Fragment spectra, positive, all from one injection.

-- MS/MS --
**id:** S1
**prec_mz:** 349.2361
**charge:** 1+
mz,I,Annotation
165.0914,100,C10H13O2+ loss of C9H21NaO2
349.2350,79,C19H34NaO4+ precursor
166.0947,14,
95.0856,13,C7H11+
91.8892,9,
164.0838,7,
123.1171,7,C9H15+
83.0858,7,C6H11+
109.1014,7,C8H13+
81.0701,6,C6H9+
121.1014,6,C9H13+
119.0859,6,C9H11+
89.0597,6,
213.8835,5,
Call: Best ion formula, uncertain: C19H34NaO4+. This ion alone may not settle the call. RT = 5.3 min

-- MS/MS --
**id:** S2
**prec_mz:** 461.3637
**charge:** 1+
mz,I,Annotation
165.0914,100,C10H13O2+
277.2166,17,C18H29O2+ loss of C11H20O2
166.0944,15,
95.0857,11,C7H11+
81.0701,11,C6H9+
149.0966,9,C10H13O+
151.0758,9,C9H11O2+
119.0858,8,C9H11+
278.2200,8,
109.1015,7,C8H13+
191.1074,7,C12H15O2+
93.0701,7,C7H9+
83.0858,6,C6H11+
85.0650,6,C5H9O+
Call: Tentatively 13'-carboxy-alpha-tocopherol, Cc1c(C)c2c(c(C)c1O)CCC(C)(CCCC(C)CCCC(C)CCCC(C)C(=O)O)O2 or a related isomer (C29H48O4, [M+H]+). RT = 5.4 min.
Ranked candidates for C29H48O4 [M+H]+: 13'-carboxy-alpha-tocopherol, Cc1c(C)c2c(c(C)c1O)CCC(C)(CCCC(C)CCCC(C)CCCC(C)C(=O)O)O2 0.37; CCCC(Oc1c(C)c(C)c2c(c1C)CCC(C)(CCCC(C)CCCC(C)C)O2)C(=O)O 0.03; none of these 0.60

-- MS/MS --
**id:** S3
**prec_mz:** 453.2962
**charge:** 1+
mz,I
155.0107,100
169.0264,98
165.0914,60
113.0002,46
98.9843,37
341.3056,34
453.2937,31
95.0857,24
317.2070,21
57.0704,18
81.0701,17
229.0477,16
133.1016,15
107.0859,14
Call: Fragments with one fitting formula: 133.1016 C10H13+, 107.0859 C8H11+, 95.0857 C7H11+, 81.0701 C6H9+, 57.0704 C4H9+. RT = 5.4 min

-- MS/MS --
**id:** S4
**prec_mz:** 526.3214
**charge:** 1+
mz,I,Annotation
165.0914,100,C10H13O2+
126.0223,21,C2H8NO3S+
166.0948,14,
374.2362,8,C19H36NO4S+ loss of C9H12O2
95.0858,3,
137.0966,2,
81.0702,2,
109.1013,2,
149.0966,2,
83.0858,2,
69.0702,2,
91.8900,2,
Call: C28H48NO6S+; most likely C28H47NO6S as [M+H]+. No structure assigned. Class: Prenol lipids. RT = 5.4 min.
Ranked candidates for C28H47NO6S [M+H]+: Cc1c(C)c2c(c(C)c1O)CCC(C)(CCCC(C)CCCC(C)CCC(=O)NCCS(=O)(=O)O)O2 (in silico) 0.17; none of these 0.83

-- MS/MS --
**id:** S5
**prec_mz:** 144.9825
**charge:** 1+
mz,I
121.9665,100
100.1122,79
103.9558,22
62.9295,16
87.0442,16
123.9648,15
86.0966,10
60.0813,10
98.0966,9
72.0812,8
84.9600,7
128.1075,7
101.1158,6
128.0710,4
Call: Reads as inorganic or metal-containing ion. This scan alone may not settle the call. RT = 5.4 min

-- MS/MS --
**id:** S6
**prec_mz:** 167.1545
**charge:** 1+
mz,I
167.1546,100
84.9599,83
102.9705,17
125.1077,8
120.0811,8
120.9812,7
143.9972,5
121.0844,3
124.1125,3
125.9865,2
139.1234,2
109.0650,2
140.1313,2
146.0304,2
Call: Best ion formula, uncertain: C10H19N2+. The call may need more than this one scan. Much of the strong signal is not assigned to this ion. RT = 5.4 min

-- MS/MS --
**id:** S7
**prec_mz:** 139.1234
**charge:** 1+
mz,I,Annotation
139.1235,100,C8H15N2+ precursor
74.0968,13,C4H12N+ loss of C4H3N
116.9723,9,
98.0967,8,C6H12N+ loss of C2H3N
70.0656,5,C4H8N+ loss of C4H7N
111.0920,5,C6H11N2+ loss of C2H4
97.0762,5,C5H9N2+ loss of C3H6
121.0400,4,
113.9642,4,
96.0809,2,C6H10N+ loss of C2H5N
124.1125,2,
72.0811,2,C4H10N+ loss of C4H5N
123.0557,2,
97.0650,2,
Call: Best ion formula, uncertain: C8H15N2+. The call may need more than this one scan. RT = 5.4 min

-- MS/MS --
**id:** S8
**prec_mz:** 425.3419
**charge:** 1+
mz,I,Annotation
165.0913,100,C10H13O2+
81.0701,26,C6H9+
95.0857,25,C7H11+
149.0964,24,C10H13O+
85.0288,22,C4H5O2+
90.9768,21,
139.0160,18,
69.0703,17,C5H9+
189.1281,15,C13H17O+
109.1015,14,C8H13+
220.9350,14,
83.0858,13,C6H11+
123.1171,13,C9H15+
166.0948,12,
Call: Tentatively alpha-Tocotrienol, CC(C)=CCCC(C)=CCCC(C)=CCCC1(C)CCc2c(C)c(O)c(C)c(C)c2O1 or a related isomer (C29H44O2, [M+H]+). RT = 5.4 min.
Ranked candidates for C29H44O2 [M+H]+: alpha-Tocotrienol, CC(C)=CCCC(C)=CCCC(C)=CCCC1(C)CCc2c(C)c(O)c(C)c(C)c2O1 0.42; C=C(CCC=C(C)CCC=C(C)CCC=C(C)C)CCc1c(C)c(O)c(C)c(C)c1O 0.06; C=CC(=C(C)CCC=C(C)CCCC(C)C)C1(C)CCc2c(C)c(O)c(C)c(C)c2O1 0.04; none of these 0.48

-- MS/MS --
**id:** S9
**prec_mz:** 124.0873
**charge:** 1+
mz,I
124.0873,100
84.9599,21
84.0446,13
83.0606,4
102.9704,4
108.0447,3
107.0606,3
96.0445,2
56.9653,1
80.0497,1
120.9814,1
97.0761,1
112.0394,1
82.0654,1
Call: Best ion formula, uncertain: C6H10N3+. The call may need more than this one scan. RT = 5.4 min

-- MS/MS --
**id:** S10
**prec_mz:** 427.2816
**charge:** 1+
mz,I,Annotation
427.2813,100,C25H40NaO4+ precursor
149.0964,45,C10H13O+
189.1278,27,C13H17O+
85.0285,8,C4H5O2+
109.1013,7,C8H13+
165.0908,6,C10H13O2+
151.0755,6,C9H11O2+
81.0701,5,C6H9+
95.0856,5,C7H11+
121.1013,5,C9H13+
147.1172,4,C11H15+
83.0856,4,C6H11+
91.8900,4,
175.1118,4,C12H15O+
Call: Likely methyl (3alpha)-3-hydroxy-12-oxocholan-24-oate, COC(=O)CCC(C)C1CCC2C3CCC4CC(O)CCC4(C)C3CC(=O)C12C or a close isomer (C25H40O4, [M+Na]+). This ion alone may not settle the call. RT = 5.4 min

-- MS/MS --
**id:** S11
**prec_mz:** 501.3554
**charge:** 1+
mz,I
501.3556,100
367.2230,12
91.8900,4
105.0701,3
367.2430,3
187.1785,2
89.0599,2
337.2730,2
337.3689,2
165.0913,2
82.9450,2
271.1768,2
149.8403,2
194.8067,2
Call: The ion is C29H50NaO5+. This ion alone may not settle the call. RT = 5.5 min

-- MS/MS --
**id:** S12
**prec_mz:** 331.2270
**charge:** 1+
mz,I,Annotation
313.2166,100,C21H29O2+ loss of H2O
257.1540,38,C17H21O2+ loss of C4H10O
331.2271,32,C21H31O3+ precursor
314.2201,25,
91.0544,23,C7H7+
193.1231,21,C12H17O2+ loss of C9H14O
201.0919,13,C13H13O2+ loss of C8H18O
191.1073,12,C12H15O2+ loss of C9H16O
240.2686,12,
81.0701,11,C6H9+
95.0857,10,C7H11+
133.1017,10,C10H13+ loss of C11H18O3
109.1015,10,C8H13+
271.1697,9,C18H23O2+ loss of C3H8O
Call: Tentatively 11-Hydroxy-THC, CCCCCc1cc(O)c2c(c1)OC(C)(C)C1CCC(CO)=CC21 or a related isomer (C21H30O3, [M+H]+). RT = 5.5 min.
Ranked candidates for C21H30O3 [M+H]+: 11-Hydroxy-THC, CCCCCc1cc(O)c2c(c1)OC(C)(C)C1CCC(CO)=CC21 0.36; 7-Hydroxycannabidiol, C=C(C)C1CCC(CO)=CC1c1c(O)cc(CCCCC)cc1O 0.18; 8-Hydroxy-delta-9-THC, CCCCCc1cc(O)c2c(c1)OC(C)(C)C1CC(O)C(C)=CC21 0.11; 6beta-hydroxycannabidiol, C=C(C)C1CC(O)C(C)=CC1c1c(O)cc(CCCCC)cc1O 0.09; CCCCCc1cc(O)c2c(c1)OC(C)(C)C1CC=C(C)C(O)C21 0.04; none of these 0.22

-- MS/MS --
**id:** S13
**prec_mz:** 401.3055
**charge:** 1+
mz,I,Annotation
149.0965,100,C10H13O+
189.1280,17,C13H17O+
150.0997,10,
401.3057,7,C26H41O3+ precursor
95.0857,6,C7H11+
175.1120,5,C12H15O+
81.0701,5,C6H9+
109.1015,5,C8H13+
385.2352,5,
91.8887,3,
69.0703,3,
83.0858,3,
147.1174,3,
121.1015,3,
Call: C26H41O3+; most likely C26H40O3 as [M+H]+. No structure assigned. RT = 5.5 min.
Ranked candidates for C26H40O3 [M+H]+: CC(=CCCC1(C)CCc2c(C)cc(C)c(C)c2O1)CCCC(C)CCC(=O)O (in silico) 0.10; none of these 0.90

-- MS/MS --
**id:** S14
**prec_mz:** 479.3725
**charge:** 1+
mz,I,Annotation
165.0914,100,C10H13O2+
194.0277,33,
81.0702,23,C6H9+
95.0857,16,C7H11+
205.1229,15,C13H17O2+
184.0434,14,
69.0703,13,C5H9+
425.3423,9,C29H45O2+ loss of 3 H2O
109.1016,8,C8H13+
166.0948,8,
191.1071,8,C12H15O2+
149.0964,8,C10H13O+
123.1171,8,C9H15+
137.1330,7,C10H17+
Call: Tentatively Cc1c(C)c2c(c(C)c1O)CCC(C)(CCCC(C)CCCC(C)(O)CCC(O)C(C)(C)O)O2 or a related isomer (C29H50O5, [M+H]+). RT = 5.5 min.
Ranked candidates for C29H50O5 [M+H]+: Cc1c(C)c2c(c(C)c1O)CCC(C)(CCCC(C)CCCC(C)(O)CCC(O)C(C)(C)O)O2 0.11; CCC(O)C(O)CCC(C)(O)CCCC(C)CCCC1(C)CCc2c(C)c(O)c(C)c(C)c2O1 0.06; Cc1c(C)c2c(c(C)c1O)CCC(C)(CCCC(CO)CCCC(CO)CCCC(C)CO)O2 0.04; none of these 0.79

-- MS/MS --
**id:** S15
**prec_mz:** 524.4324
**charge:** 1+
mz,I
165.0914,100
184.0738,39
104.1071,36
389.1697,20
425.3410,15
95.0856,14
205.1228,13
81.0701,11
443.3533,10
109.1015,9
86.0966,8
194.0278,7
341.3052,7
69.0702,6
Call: Fragments with one fitting formula: 109.1015 C8H13+, 104.1071 C5H14NO+, 95.0856 C7H11+, 86.0966 C5H12N+, 81.0701 C6H9+, 69.0702 C5H9+. Possible markers: 104.1071 (choline). RT = 5.5 min

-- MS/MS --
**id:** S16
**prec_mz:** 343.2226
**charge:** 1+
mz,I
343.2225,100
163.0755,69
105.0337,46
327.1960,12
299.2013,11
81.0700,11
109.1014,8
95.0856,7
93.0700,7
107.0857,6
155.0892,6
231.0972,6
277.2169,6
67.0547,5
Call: Formula candidates: C17H31N2O5+ 0.31. Fragments with one fitting formula: 109.1014 C8H13+, 107.0857 C8H11+, 95.0856 C7H11+, 93.0700 C7H9+, 81.0700 C6H9+, 67.0547 C5H7+. RT = 5.6 min

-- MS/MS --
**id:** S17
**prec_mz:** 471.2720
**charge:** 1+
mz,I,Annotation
471.2726,100,C26H40NaO6+ precursor
307.2250,68,C17H32NaO3+ loss of C9H8O3
169.0265,57,C9H6NaO2+
187.0371,37,C9H8NaO3+
109.1015,20,C8H13+
95.0857,19,C7H11+
203.1799,17,C15H23+
113.0000,17,
341.3051,16,
308.2286,14,
170.0298,13,
147.1171,12,C11H15+
342.3094,12,
81.0702,11,C6H9+
Call: Best ion formula, uncertain: C26H40NaO6+. RT = 5.6 min

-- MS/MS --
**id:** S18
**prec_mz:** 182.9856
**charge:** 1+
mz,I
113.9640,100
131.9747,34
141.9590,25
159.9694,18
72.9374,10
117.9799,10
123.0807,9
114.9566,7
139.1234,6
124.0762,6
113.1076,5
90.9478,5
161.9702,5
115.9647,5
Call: Reads as inorganic or metal-containing ion. RT = 5.6 min

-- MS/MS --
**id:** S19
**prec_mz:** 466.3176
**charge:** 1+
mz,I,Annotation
147.0444,100,C9H7O2+
285.2436,33,C17H33O3+ loss of C9H11NO3
217.1958,31,C16H25+
235.2060,28,C16H27O+
95.0857,27,C7H11+
121.1016,21,C9H13+
69.0703,19,C5H9+
81.0701,15,C6H9+
97.1014,14,C7H13+
135.1172,14,C10H15+
109.1015,14,C8H13+
161.1328,14,C12H17+
83.0857,12,C6H11+
331.2218,12,
Call: Best ion formula, uncertain: C26H44NO6+. This ion alone may not settle the call. RT = 5.6 min

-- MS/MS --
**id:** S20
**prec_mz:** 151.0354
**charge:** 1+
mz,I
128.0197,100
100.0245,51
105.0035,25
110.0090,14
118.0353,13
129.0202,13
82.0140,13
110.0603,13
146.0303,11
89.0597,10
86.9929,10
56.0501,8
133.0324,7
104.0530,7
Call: Reads as magnesium adduct ion (MgC5H7N2O2+). RT = 5.6 min

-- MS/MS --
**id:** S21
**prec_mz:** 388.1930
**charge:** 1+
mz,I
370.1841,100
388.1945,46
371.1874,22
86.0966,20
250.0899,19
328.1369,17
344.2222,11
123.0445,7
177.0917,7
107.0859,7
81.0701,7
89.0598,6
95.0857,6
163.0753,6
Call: Formula candidates: C22H30NO3S+ 0.43. Fragments with one fitting formula: 123.0445 C7H7O2+, 107.0859 C8H11+, 95.0857 C7H11+, 89.0598 C4H9O2+, 86.0966 C5H12N+, 81.0701 C6H9+. Possible markers: 86.0966 (leucine or isoleucine immonium). RT = 5.6 min

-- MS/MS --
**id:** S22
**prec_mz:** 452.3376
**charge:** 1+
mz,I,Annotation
357.2792,100,C24H37O2+ loss of C2H9NO3
169.0263,37,
358.2824,25,
112.9999,13,
339.2686,11,C24H35O+ loss of C2H11NO4
341.3050,10,C21H41O3+ loss of C5H5NO2
135.1172,9,C10H15+
175.1487,8,C13H19+
95.0857,7,C7H11+
215.1799,7,C16H23+
81.0702,7,C6H9+
149.1330,7,C11H17+
243.2117,6,C18H27+
109.1016,6,C8H13+
Call: Tentatively CC(=O)OC1CCC2(C)C(CCC3C2CC(O)C2(C)C(C(C)CCC(=O)O)CCC32)C1 or a related isomer (C26H42O5, [M+NH4]+). Class: Steroids and steroid derivatives. RT = 5.6 min.
Ranked candidates for C26H42O5 [M+NH4]+: CC(=O)OC1CC2CC(O)CCC2(C)C2CCC3(C)C(C(C)CCC(=O)O)CCC3C12 0.11; CC(=O)OC1CCC2(C)C(CCC3C2CC(O)C2(C)C(C(C)CCC(=O)O)CCC32)C1 0.10; CC(=O)OC1CCC2(C)C(C1)CC(O)C1C2CCC2(C)C(C(C)CCC(=O)O)CCC12 0.09; CC(=O)OC1CC2C(CCC3CC(O)CCC32C)C2CCC(C(C)CCC(=O)O)C12C 0.05; none of these 0.65

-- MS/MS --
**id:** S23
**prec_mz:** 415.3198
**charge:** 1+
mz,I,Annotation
165.0913,100,C10H13O2+
205.1228,30,C13H17O2+
203.1072,23,C13H15O2+
119.0858,21,C9H11+
81.0700,18,C6H9+
415.3195,17,C27H43O3+ precursor
95.0856,16,C7H11+
107.0858,12,C8H11+
149.0964,11,C10H13O+
109.1015,10,C8H13+
161.1327,9,C12H17+
191.1072,9,C12H15O2+
166.0947,9,
177.0914,9,C11H13O2+
Call: Best ion formula, uncertain: C27H43O3+. This scan alone may not settle the call. RT = 5.7 min.
Ranked candidates: Smilagenone, CC1CCC2(OC1)OC1CC3C4CCC5CC(=O)CCC5(C)C4CCC3(C)C1C2C as [M+H]+ 0.27; Gitogenin, CC1CCC2(OC1)OC1CC3C4CCC5CC(O)C(O)CC5(C)C4CCC3(C)C1C2C as [M+H-H2O]+ 0.03; CC1CCC2(OC1)OC1C(=O)C3C4CCC5CCCCC5(C)C4CCC3(C)C1C2C as [M+H]+ 0.03; none of these 0.67

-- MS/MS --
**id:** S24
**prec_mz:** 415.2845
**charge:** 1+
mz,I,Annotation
165.0913,100,C10H13O2+
119.0858,33,C9H11+
81.0701,24,C6H9+
205.1229,23,C13H17O2+
203.1071,22,C13H15O2+
166.0948,15,
95.0857,14,C7H11+
135.1172,13,C10H15+
109.1015,13,C8H13+
415.2842,12,C26H39O4+ precursor
149.0964,11,C10H13O+
123.1171,11,C9H15+
121.1016,10,C9H13+
215.1795,9,C16H23+
Call: C26H39O4+; most likely C26H38O4 as [M+H]+. No structure assigned. RT = 5.7 min.
Ranked candidates for C26H38O4 [M+H]+: 11'-Carboxy-alpha-tocotrienol, CC(=CCCC1(C)CCc2c(C)c(O)c(C)c(C)c2O1)CCC=C(C)CCC(=O)O 0.48; none of these 0.52

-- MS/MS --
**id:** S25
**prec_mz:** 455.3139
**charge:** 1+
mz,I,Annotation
455.3137,100,C27H44NaO4+ precursor
165.0911,28,C10H13O2+
95.0857,23,C7H11+
109.1014,21,C8H13+
107.0857,20,C8H11+
81.0702,17,C6H9+
121.1015,16,C9H13+
135.1175,13,C10H15+
147.1173,13,C11H15+
89.0598,12,
57.0704,11,C4H9+
325.1797,11,
169.0265,11,C9H6NaO2+
133.1016,11,C10H13+
Call: Best ion formula, uncertain: C27H44NaO4+. RT = 5.7 min.
Ranked candidates for C27H44O4 [M+Na]+: Calcitetrol, C=C1C(=CC=C2CCCC3(C)C2CCC3C(C)CCC(O)C(C)(C)O)CC(O)CC1O 0.08; 1alpha,23S,25-trihydroxycholecalciferol, C=C1C(=CC=C2CCCC3(C)C2CCC3C(C)CC(O)CC(C)(C)O)CC(O)CC1O 0.06; none of these 0.86

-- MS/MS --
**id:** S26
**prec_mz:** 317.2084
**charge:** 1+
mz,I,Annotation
317.2092,100,C18H30NaO3+ precursor
99.0442,25,C5H7O2+
95.0857,18,C7H11+
97.0651,18,C6H9O+
109.1015,13,C8H13+
101.0600,12,C5H9O2+
107.0860,12,C8H11+
81.0701,12,C6H9+
109.0651,10,C7H9O+
123.1172,10,C9H15+ loss of C9H15NaO3
165.0913,10,C10H13O2+ loss of C8H17NaO
177.1286,9,C12H17O+ loss of C6H13NaO2
123.0809,9,C8H11O+ loss of C10H19NaO2
135.1175,9,C10H15+ loss of C8H15NaO3
Call: C18H30NaO3+; most likely C18H30O3 as [M+Na]+. No structure assigned. This scan alone may not settle the call. RT = 5.7 min

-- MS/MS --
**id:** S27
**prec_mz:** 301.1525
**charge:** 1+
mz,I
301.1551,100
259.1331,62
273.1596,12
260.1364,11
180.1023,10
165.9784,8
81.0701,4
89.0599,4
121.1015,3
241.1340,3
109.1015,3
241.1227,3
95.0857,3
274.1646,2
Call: Fragments with one fitting formula: 121.1015 C9H13+, 109.1015 C8H13+, 89.0599 C4H9O2+, 81.0701 C6H9+. RT = 5.7 min

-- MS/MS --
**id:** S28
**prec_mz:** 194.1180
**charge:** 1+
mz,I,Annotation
135.1172,100,C10H15+ loss of CHNO2
194.1183,46,C11H16NO2+ precursor
89.0598,42,
154.1229,34,
135.0445,16,C8H7O2+ loss of C3H9N
136.1206,12,
133.0864,11,
93.0701,10,C7H9+ loss of C4H7NO2
107.0857,8,C8H11+ loss of C3H5NO2
149.0601,8,C9H9O2+ loss of C2H7N
58.0657,7,C3H8N+ loss of C8H8O2
130.0173,6,
124.0873,6,
172.9776,6,
Call: Best ion formula, uncertain: C11H16NO2+. RT = 5.8 min.
Ranked candidates for C11H16NO2 [M]+: (3-carboxyphenyl)methyl-trimethylazanium, C[N+](C)(C)Cc1cccc(C(=O)O)c1 0.37; (4-carboxyphenyl)methyl-trimethylazanium, C[N+](C)(C)Cc1ccc(C(=O)O)cc1 0.11; none of these 0.52

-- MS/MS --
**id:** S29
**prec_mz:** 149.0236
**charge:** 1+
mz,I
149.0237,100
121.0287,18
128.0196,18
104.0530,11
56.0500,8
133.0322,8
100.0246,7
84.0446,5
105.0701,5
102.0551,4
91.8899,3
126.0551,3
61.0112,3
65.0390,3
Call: The ion is C8H5O3+. This scan alone may not settle the call. RT = 5.8 min

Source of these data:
Species: Homo sapiens
Acquired on: Q Exactive
Preparation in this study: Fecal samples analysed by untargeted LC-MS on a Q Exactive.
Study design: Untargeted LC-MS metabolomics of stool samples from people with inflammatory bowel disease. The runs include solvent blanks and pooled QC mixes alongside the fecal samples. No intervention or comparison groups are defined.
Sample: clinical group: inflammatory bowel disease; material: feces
Title: IBD Stool Samples Metabolomics
